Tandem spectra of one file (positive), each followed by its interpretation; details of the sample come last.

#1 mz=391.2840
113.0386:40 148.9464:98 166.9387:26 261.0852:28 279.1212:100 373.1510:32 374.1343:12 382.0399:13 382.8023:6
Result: Best ion formula, uncertain: C24H39O4+. This scan alone may not settle the call. Much of the strong signal is not assigned to this ion. Eluted at 3.5 min.

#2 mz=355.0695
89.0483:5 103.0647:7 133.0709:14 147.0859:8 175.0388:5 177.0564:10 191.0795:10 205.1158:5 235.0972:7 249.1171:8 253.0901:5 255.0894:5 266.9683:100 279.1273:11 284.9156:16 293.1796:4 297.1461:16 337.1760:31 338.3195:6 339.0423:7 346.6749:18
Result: Likely siloxane background ion. This scan alone may not settle the call. Eluted at 4.4 min.

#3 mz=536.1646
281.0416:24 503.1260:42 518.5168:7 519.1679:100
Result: Likely siloxane background ion. This scan alone may not settle the call. Eluted at 4.5 min.

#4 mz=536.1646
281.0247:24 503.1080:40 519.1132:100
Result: Likely siloxane background ion. This scan alone may not settle the call. Eluted at 3.4 min.

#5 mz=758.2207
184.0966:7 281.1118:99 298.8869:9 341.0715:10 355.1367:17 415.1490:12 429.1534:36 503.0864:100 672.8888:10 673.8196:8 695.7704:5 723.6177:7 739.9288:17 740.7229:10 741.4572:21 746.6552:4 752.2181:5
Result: Likely siloxane background ion. This scan alone may not settle the call. Eluted at 3.9 min.

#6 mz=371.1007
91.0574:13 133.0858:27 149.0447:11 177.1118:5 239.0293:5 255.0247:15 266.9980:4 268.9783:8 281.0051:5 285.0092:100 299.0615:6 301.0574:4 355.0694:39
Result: Likely siloxane background ion. This scan alone may not settle the call. Eluted at 4.4 min.

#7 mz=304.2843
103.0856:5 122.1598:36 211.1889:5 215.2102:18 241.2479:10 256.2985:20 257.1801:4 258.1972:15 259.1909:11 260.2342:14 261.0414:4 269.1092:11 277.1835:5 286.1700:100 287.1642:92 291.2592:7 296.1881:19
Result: The ion is C17H38NO3+. This scan alone may not settle the call. Much of the strong signal is not assigned to this ion. Eluted at 3.3 min.

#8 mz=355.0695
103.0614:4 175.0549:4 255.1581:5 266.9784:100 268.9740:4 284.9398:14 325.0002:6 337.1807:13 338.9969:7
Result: Likely siloxane background ion. This scan alone may not settle the call. Eluted at 3.3 min.

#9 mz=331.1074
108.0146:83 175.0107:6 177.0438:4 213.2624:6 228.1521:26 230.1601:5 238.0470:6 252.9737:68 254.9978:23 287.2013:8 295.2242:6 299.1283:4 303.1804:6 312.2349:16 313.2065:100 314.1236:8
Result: Best ion formula, uncertain: C20H15N2O3+. This scan alone may not settle the call. Much of the strong signal is not assigned to this ion. Eluted at 3.2 min.

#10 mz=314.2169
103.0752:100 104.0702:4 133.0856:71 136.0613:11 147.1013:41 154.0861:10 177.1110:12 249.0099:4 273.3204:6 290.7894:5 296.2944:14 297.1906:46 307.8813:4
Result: Losses from the precursor: NH3 to 297.1906. Low-mass fragments fit 103.0752 C5H11O2+. Eluted at 4.2 min.

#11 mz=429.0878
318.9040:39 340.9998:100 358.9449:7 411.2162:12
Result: Likely siloxane background ion. This scan alone may not settle the call. Eluted at 3.7 min.

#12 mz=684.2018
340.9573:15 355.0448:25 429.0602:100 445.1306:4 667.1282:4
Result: Likely siloxane background ion. This scan alone may not settle the call. Eluted at 3.7 min.

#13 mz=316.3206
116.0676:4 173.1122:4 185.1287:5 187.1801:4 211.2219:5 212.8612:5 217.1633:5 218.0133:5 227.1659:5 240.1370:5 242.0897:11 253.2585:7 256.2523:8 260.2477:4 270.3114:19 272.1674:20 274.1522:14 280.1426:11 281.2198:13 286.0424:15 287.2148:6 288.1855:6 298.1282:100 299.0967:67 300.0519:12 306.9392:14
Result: Best ion formula, uncertain: C19H42NO2+. Much of the strong signal is not assigned to this ion. Eluted at 3.3 min.

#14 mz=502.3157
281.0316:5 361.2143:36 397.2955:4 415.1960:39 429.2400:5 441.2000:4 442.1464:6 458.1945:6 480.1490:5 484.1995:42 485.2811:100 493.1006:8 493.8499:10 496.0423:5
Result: Best ion formula, uncertain: C29H44NO6+. This scan alone may not settle the call. Eluted at 2.8 min.

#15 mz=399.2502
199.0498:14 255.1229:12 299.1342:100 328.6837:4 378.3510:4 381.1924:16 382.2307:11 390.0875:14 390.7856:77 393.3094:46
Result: The ion is C18H40O7P+. This scan alone may not settle the call. Much of the strong signal is not assigned to this ion. Eluted at 3.9 min.

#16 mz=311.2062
103.0753:22[C5H11O2+] 133.0857:100[C6H13O3+ (loss of C8H18O4)] 147.1013:29[C7H15O3+ (loss of C7H16O4)] 151.0963:5[C6H15O4+ (loss of C8H16O3)] 177.1119:8[C8H17O4+ (loss of C6H14O3)] 191.1275:7[C9H19O4+ (loss of C5H12O3)] 195.1224:5[C8H19O5+ (loss of C6H12O2)] 209.1381:5[C9H21O5+ (loss of C5H10O2)] 253.1645:5[C11H25O6+ (loss of C3H6O)] 311.2078:26[C14H31O7+ precursor]
Result: Likely formula C14H30O7 ([M+H]+, ion C14H31O7+). Class: Organooxygen compounds. Eluted at 4.2 min.
Possible structures for C14H30O7 [M+H]+ (probability): COCCOCCOCCOCCOCCOCCOC 0.24; OCCCOCCOCCOCCOCCOCCCO 0.06; CC(O)COC(C)COCCOCCOCCOCCO (in silico) 0.03; CC(O)COCCOCCOCCOCCOCC(C)O (in silico) 0.03; none of these 0.64

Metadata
Source: Homo sapiens
Acquired on: LTQ Orbitrap Velos
Preparation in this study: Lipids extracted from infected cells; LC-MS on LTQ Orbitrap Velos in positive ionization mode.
Dose: MOI 5
Strain: 2B4
Treatment: icSARS-CoV infection
Time: 48 h post-infection
Method: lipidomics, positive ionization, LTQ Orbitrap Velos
Material: cells
Study: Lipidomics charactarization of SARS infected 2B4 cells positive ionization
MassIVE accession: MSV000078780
